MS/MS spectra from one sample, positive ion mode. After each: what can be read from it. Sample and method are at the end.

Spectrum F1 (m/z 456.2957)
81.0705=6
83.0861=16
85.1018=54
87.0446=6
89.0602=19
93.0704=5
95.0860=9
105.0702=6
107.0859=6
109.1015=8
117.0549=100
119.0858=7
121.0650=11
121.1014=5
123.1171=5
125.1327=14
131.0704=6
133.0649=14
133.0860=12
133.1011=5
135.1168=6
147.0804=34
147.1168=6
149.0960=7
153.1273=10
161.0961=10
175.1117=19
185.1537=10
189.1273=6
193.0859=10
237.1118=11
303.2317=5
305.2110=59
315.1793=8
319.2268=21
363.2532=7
Likely formula C24H38O7 ([M+NH4]+, ion C24H42NO7+). Confidence 0.82. Observed at 10.5 min.
Peak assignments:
m/z 363.2532 C22H35O4+ (C2H7NO3 lost)
m/z 319.2268 C20H31O3+
m/z 305.2110 C19H29O3+
m/z 303.2317 C20H31O2+
m/z 237.1118 C13H17O4+
m/z 193.0859 C11H13O3+
m/z 189.1273 C13H17O+
m/z 185.1537 C11H21O2+
m/z 175.1117 C12H15O+
m/z 161.0961 C11H13O+
m/z 153.1273 C10H17O+
m/z 149.0960 C10H13O+
m/z 147.1168 C11H15+
m/z 147.0804 C10H11O+
m/z 135.1168 C10H15+
m/z 133.1011 C10H13+
m/z 133.0649 C9H9O+
m/z 131.0704 C6H11O3+
m/z 125.1327 C9H17+
m/z 123.1171 C9H15+
m/z 121.1014 C9H13+
m/z 121.0650 C8H9O+
m/z 119.0858 C9H11+
m/z 117.0549 C5H9O3+
m/z 109.1015 C8H13+
m/z 107.0859 C8H11+
m/z 105.0702 C8H9+
m/z 95.0860 C7H11+
m/z 93.0704 C7H9+
m/z 87.0446 C4H7O2+
m/z 85.1018 C6H13+
m/z 83.0861 C6H11+
m/z 81.0705 C6H9+

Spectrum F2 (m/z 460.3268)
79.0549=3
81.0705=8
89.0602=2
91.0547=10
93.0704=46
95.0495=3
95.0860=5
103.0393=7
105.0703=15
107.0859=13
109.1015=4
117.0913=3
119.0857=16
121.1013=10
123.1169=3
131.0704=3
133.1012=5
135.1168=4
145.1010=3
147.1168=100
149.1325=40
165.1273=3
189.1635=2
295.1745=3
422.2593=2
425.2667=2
Likely formula C24H42O7 ([M+NH4]+, ion C24H46NO7+). Confidence 0.79. Observed at 10.5 min.
Peak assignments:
m/z 149.1325 C11H17+
m/z 147.1168 C11H15+
m/z 133.1012 C10H13+
m/z 121.1013 C9H13+
m/z 119.0857 C9H11+
m/z 109.1015 C8H13+
m/z 107.0859 C8H11+
m/z 105.0703 C8H9+
m/z 103.0393 C4H7O3+
m/z 95.0860 C7H11+
m/z 93.0704 C7H9+
m/z 91.0547 C7H7+
m/z 81.0705 C6H9+

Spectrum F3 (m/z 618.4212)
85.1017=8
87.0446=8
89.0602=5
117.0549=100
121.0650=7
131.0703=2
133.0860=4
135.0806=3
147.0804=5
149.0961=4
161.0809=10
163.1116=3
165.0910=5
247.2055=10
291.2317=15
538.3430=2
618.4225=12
Tentatively CCCCCCCCCc1ccc(OCCOCCOCCOCCOCCOCCOCCOCC(=O)OC)cc1 or a related isomer (C32H56O10, [M+NH4]+). Class: Phenol ethers. Confidence 0.53. Observed at 10.8 min.
Peak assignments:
m/z 618.4225 C32H60NO10+ (precursor)
m/z 291.2317 C19H31O2+
m/z 247.2055 C17H27O+
m/z 165.0910 C10H13O2+
m/z 161.0809 C7H13O4+
m/z 147.0804 C10H11O+
m/z 121.0650 C8H9O+
m/z 117.0549 C5H9O3+
m/z 89.0602 C4H9O2+
m/z 87.0446 C4H7O2+
m/z 85.1017 C6H13+
Ranked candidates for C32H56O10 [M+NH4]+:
0.35 CCCCCCCCCc1ccc(OCCOCCOCCOCCOCCOCCOCCOCC(=O)OC)cc1
0.07 CCCCCCCCCc1ccc(OCCOCCOCCOCCOCCOCCOCCOCCC(=O)O)cc1
0.58 something else

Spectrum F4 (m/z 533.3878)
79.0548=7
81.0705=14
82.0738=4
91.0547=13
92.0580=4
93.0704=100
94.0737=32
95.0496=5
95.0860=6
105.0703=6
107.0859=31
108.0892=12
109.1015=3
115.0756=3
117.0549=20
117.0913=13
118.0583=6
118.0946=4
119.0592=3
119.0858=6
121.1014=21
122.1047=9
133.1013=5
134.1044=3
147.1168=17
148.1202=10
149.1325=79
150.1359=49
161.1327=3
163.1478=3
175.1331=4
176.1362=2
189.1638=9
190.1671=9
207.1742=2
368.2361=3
Small ions: 149.1325 C11H17+, 147.1168 C11H15+, 121.1014 C9H13+, 119.0858 C9H11+, 117.0913 C6H13O2+, 117.0549 C5H9O3+, 107.0859 C8H11+, 105.0703 C8H9+, 95.0860 C7H11+, 95.0496 C6H7O+, 93.0704 C7H9+, 91.0547 C7H7+. Observed at 10.9 min.

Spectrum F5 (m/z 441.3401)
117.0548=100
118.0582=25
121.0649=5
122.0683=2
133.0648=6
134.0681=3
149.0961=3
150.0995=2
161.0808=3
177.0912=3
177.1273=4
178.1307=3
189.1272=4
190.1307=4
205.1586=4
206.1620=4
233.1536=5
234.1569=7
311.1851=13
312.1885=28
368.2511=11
Likely formula C25H42O5 ([M+NH4]+, ion C25H46NO5+). What was isolated is the M+1 isotope of that ion. Confidence 0.70. Observed at 11.2 min.

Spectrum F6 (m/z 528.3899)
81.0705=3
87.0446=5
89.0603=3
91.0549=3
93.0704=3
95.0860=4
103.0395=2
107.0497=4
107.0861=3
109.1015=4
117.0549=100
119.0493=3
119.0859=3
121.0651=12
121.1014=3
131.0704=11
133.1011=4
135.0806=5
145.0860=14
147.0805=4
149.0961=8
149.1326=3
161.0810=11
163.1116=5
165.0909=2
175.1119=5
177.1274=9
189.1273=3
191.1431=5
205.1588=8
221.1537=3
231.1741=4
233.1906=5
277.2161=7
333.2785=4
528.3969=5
Likely formula C29H50O7 ([M+NH4]+, ion C29H54NO7+). Confidence 0.82. Observed at 11.3 min.
Peak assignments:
m/z 333.2785 C22H37O2+
m/z 277.2161 C18H29O2+
m/z 233.1906 C16H25O+
m/z 231.1741 C16H23O+
m/z 205.1588 C14H21O+
m/z 191.1431 C13H19O+
m/z 177.1274 C12H17O+
m/z 175.1119 C12H15O+
m/z 163.1116 C11H15O+
m/z 161.0810 C7H13O4+
m/z 149.0961 C10H13O+
m/z 147.0805 C10H11O+
m/z 145.0860 C7H13O3+
m/z 135.0806 C9H11O+
m/z 131.0704 C6H11O3+
m/z 121.0651 C8H9O+
m/z 117.0549 C5H9O3+
m/z 109.1015 C8H13+
m/z 107.0497 C7H7O+
m/z 95.0860 C7H11+
m/z 87.0446 C4H7O2+

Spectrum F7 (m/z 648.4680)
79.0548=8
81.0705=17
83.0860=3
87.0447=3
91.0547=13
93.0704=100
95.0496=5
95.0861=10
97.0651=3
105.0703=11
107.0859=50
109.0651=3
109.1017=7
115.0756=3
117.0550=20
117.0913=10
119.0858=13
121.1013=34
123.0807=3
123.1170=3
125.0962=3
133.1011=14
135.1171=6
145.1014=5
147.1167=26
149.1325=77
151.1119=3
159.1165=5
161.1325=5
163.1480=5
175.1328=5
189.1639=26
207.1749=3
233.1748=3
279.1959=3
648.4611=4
Best ion formula, uncertain: C34H66NO10+. This spectrum alone may not be enough to confirm it. Confidence 0.65. Observed at 11.4 min.
Peak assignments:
m/z 648.4611 C34H66NO10+ (precursor)
m/z 189.1639 C14H21+
m/z 175.1328 C9H19O3+
m/z 163.1480 C12H19+
m/z 161.1325 C12H17+
m/z 159.1165 C12H15+
m/z 149.1325 C11H17+
m/z 147.1167 C11H15+
m/z 145.1014 C11H13+
m/z 135.1171 C10H15+
m/z 133.1011 C10H13+
m/z 121.1013 C9H13+
m/z 119.0858 C9H11+
m/z 117.0913 C6H13O2+
m/z 117.0550 C5H9O3+
m/z 109.1017 C8H13+
m/z 107.0859 C8H11+
m/z 105.0703 C8H9+
m/z 95.0861 C7H11+
m/z 95.0496 C6H7O+
m/z 93.0704 C7H9+
m/z 91.0547 C7H7+
m/z 81.0705 C6H9+
m/z 79.0548 C6H7+

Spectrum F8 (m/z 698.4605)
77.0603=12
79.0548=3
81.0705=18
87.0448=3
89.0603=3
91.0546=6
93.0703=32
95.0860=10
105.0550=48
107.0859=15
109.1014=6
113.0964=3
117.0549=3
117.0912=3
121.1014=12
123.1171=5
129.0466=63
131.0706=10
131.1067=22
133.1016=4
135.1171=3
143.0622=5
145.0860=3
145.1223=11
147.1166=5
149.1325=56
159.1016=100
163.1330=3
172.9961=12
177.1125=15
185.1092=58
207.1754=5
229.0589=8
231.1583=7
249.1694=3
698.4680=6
Small ions: 159.1016 C8H15O3+, 149.1325 C11H17+, 145.1223 C8H17O2+, 131.1067 C7H15O2+, 131.0706 C6H11O3+, 123.1171 C9H15+, 121.1014 C9H13+, 109.1014 C8H13+, 107.0859 C8H11+, 105.0550 C4H9O3+, 95.0860 C7H11+, 93.0703 C7H9+, 91.0546 C7H7+. Formula candidates: C34H69NO11P+ (score 0.21, explains 89%). Observed at 11.4 min.

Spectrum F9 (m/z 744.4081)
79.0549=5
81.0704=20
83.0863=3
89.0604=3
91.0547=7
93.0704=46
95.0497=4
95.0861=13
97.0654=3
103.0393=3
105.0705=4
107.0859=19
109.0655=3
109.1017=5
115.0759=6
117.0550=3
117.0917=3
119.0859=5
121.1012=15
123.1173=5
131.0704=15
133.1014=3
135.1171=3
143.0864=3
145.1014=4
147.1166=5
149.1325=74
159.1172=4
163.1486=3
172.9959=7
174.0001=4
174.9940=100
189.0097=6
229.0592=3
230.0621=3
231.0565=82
Small ions: 149.1325 C11H17+, 131.0704 C6H11O3+, 123.1173 C9H15+, 121.1012 C9H13+, 115.0759 C6H11O2+, 107.0859 C8H11+, 95.0861 C7H11+, 93.0704 C7H9+, 91.0547 C7H7+. Formula candidates: C37H63NO12P+ (score 0.22, explains 94%). Observed at 11.4 min.

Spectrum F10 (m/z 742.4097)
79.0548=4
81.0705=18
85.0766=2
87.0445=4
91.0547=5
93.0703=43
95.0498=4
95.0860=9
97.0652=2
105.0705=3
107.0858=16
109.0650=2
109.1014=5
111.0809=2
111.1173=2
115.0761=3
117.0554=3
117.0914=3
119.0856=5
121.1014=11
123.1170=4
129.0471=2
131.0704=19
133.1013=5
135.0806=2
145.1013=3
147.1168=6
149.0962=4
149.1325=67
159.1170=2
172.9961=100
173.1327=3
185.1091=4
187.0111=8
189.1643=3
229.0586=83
Small ions: 149.1325 C11H17+, 147.1168 C11H15+, 133.1013 C10H13+, 131.0704 C6H11O3+, 121.1014 C9H13+, 107.0858 C8H11+, 95.0860 C7H11+, 93.0703 C7H9+, 91.0547 C7H7+. Formula candidates: C48H56NO6+ (score 0.30, explains 87%). Observed at 11.4 min.

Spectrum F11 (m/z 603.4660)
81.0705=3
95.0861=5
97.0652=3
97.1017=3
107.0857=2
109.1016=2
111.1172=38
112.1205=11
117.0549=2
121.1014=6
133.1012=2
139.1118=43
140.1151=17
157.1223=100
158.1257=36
Small ions: 157.1223 C9H17O2+, 139.1118 C9H15O+, 121.1014 C9H13+, 111.1172 C8H15+. Observed at 11.5 min.

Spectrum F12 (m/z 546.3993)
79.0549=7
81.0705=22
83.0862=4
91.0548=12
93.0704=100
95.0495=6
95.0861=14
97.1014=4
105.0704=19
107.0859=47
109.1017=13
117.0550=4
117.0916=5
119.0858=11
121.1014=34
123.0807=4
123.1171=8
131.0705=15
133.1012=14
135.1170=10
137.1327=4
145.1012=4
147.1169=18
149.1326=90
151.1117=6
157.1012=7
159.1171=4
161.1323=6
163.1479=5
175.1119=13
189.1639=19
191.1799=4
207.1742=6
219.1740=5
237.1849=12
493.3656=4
Best ion formula, uncertain: C29H56NO8+. Confidence 0.67. Observed at 11.5 min.
Peak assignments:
m/z 237.1849 C15H25O2+
m/z 219.1740 C15H23O+
m/z 207.1742 C14H23O+
m/z 189.1639 C14H21+
m/z 175.1119 C12H15O+
m/z 163.1479 C12H19+
m/z 161.1323 C12H17+
m/z 159.1171 C12H15+
m/z 157.1012 C12H13+
m/z 151.1117 C10H15O+
m/z 149.1326 C11H17+
m/z 147.1169 C11H15+
m/z 137.1327 C10H17+
m/z 135.1170 C10H15+
m/z 133.1012 C10H13+
m/z 131.0705 C6H11O3+
m/z 123.1171 C9H15+
m/z 121.1014 C9H13+
m/z 119.0858 C9H11+
m/z 117.0916 C6H13O2+
m/z 117.0550 C5H9O3+
m/z 109.1017 C8H13+
m/z 107.0859 C8H11+
m/z 105.0704 C8H9+
m/z 95.0861 C7H11+
m/z 95.0495 C6H7O+
m/z 93.0704 C7H9+
m/z 91.0548 C7H7+
m/z 81.0705 C6H9+
m/z 79.0549 C6H7+

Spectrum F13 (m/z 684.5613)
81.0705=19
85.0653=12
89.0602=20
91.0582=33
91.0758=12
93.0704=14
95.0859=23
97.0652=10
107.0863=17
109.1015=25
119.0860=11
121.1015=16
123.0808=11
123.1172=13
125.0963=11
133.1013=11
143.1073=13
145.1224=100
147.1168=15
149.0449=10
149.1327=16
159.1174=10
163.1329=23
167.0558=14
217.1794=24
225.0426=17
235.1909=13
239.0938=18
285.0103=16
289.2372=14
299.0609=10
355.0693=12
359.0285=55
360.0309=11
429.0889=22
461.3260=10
Small ions: 163.1329 C8H19O3+, 159.1174 C12H15+, 149.1327 C11H17+, 149.0449 C5H9O5+, 147.1168 C11H15+, 145.1224 C8H17O2+, 133.1013 C10H13+, 125.0963 C8H13O+, 123.1172 C9H15+, 123.0808 C8H11O+, 121.1015 C9H13+, 119.0860 C9H11+, 109.1015 C8H13+, 97.0652 C6H9O+, 95.0859 C7H11+, 93.0704 C7H9+, 91.0758 C4H11O2+, 89.0602 C4H9O2+, 85.0653 C5H9O+. Often a marker: 89.0602 (polyethylene glycol unit); isomers are possible. Observed at 11.6 min.

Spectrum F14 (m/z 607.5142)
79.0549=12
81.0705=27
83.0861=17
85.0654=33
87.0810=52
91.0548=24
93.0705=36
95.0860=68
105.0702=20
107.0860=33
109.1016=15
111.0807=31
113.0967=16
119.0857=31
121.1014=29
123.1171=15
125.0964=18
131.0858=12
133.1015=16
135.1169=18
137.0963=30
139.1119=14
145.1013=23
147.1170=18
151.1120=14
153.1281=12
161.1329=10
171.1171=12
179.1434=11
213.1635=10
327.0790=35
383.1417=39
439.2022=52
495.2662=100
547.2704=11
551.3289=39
Small ions: 171.1171 C13H15+, 161.1329 C12H17+, 151.1120 C10H15O+, 147.1170 C11H15+, 145.1013 C11H13+, 139.1119 C9H15O+, 137.0963 C9H13O+, 135.1169 C10H15+, 133.1015 C10H13+, 131.0858 C10H11+, 125.0964 C8H13O+, 123.1171 C9H15+, 121.1014 C9H13+, 119.0857 C9H11+, 111.0807 C7H11O+, 109.1016 C8H13+, 107.0860 C8H11+, 105.0702 C8H9+, 95.0860 C7H11+, 87.0810 C5H11O+. Observed at 12.1 min.

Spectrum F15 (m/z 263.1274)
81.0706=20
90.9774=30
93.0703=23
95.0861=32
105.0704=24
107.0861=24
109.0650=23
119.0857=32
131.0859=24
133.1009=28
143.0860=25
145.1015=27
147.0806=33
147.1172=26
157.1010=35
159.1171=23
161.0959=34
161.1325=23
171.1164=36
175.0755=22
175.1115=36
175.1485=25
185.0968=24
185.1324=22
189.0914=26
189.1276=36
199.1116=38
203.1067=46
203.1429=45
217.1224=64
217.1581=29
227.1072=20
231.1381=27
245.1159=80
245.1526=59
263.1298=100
Neutral losses: CH2O2 to 217.1224, C2H4O2 to 203.1067, CH2O2 + H2O to 199.1116, C2H2O3 to 189.1276. Small ions: 161.1325 C12H17+, 161.0959 C11H13O+, 159.1171 C12H15+, 157.1010 C12H13+, 147.1172 C11H15+, 145.1015 C11H13+, 143.0860 C11H11+, 133.1009 C10H13+, 131.0859 C10H11+, 119.0857 C9H11+, 109.0650 C7H9O+, 93.0703 C7H9+. Observed at 13.3 min.

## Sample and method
Source given for the study: environmental samples
Mass spectrometer: Q Exactive
Preparation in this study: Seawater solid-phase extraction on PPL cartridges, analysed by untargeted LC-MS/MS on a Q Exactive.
Extract: PPL solid-phase extraction
Material: coastal sea water DOM
Project: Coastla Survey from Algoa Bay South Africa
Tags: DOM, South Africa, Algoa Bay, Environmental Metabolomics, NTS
